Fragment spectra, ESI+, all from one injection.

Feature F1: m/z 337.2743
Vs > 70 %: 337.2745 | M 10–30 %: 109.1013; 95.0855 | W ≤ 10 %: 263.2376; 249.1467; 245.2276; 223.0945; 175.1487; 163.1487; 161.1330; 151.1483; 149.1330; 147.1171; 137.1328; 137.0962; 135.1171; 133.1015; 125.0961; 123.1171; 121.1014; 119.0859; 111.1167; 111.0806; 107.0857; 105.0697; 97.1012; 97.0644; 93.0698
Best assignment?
Fragment formulas: 109.1013 C8H13+, 95.0855 C7H11+. A weak lead: MG 18:2, C21H38O4, [M+H-H2O]+. Retention 6.9 min.

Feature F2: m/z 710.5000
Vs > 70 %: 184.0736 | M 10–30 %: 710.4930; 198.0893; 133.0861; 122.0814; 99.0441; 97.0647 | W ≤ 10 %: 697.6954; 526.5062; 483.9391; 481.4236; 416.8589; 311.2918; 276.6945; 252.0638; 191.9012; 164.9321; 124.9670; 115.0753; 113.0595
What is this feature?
Fragments with one fitting formula: 133.0861 C6H13O3+, 122.0814 C4H12NO3+, 115.0753 C6H11O2+, 99.0441 C5H7O2+. Retention 10.7 min.

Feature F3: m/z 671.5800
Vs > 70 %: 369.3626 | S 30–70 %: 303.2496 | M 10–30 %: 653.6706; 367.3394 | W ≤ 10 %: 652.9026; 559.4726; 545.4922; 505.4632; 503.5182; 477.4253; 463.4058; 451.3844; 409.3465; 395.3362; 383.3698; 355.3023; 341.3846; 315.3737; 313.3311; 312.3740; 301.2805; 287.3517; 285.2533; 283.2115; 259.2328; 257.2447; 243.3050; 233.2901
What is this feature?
Ion formula probably C47H75O2+. This scan alone may not settle the call. Much of the strong signal is not assigned to this ion. Retention 25.4 min.

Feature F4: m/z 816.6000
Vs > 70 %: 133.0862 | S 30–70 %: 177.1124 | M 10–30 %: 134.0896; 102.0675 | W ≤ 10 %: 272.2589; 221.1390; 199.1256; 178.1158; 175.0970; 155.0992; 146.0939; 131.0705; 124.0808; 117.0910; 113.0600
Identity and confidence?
Fragments with one fitting formula: 133.0862 C6H13O3+, 131.0705 C6H11O3+. Often a marker: 133.0862 (polyethylene glycol unit); isomers are possible. Retention 5.6 min.

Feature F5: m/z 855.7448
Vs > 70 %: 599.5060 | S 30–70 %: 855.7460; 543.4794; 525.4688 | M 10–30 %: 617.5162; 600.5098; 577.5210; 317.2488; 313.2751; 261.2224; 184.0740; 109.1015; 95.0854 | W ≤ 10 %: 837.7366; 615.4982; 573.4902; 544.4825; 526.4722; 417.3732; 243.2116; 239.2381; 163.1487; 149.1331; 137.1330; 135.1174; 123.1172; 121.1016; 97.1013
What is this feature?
Fragment formulas: 599.5060 C39H67O4+, 543.4794 C36H63O3+, 525.4688 C36H61O2+, 313.2751 C19H37O3+, 261.2224 C18H29O+, 95.0854 C7H11+. Ion C55H99O6+, likely [M+H]+ of C55H98O6; structure open. Retention 25.4 min.

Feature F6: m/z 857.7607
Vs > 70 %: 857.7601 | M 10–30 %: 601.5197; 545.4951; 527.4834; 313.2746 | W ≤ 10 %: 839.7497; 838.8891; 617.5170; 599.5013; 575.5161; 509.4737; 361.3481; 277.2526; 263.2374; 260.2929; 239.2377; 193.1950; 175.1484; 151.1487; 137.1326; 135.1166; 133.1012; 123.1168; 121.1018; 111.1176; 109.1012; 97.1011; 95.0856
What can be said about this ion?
Neutral losses: H2O to 839.7497. Ion C55H101O6+, likely [M+H]+ of C55H100O6; structure open. Retention 27.8 min.

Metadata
Source: Homo sapiens
Acquired on: LTQ Velos ETD
Material: blood plasma
Method: LC-MS/MS lipidomics, positive mode
Study: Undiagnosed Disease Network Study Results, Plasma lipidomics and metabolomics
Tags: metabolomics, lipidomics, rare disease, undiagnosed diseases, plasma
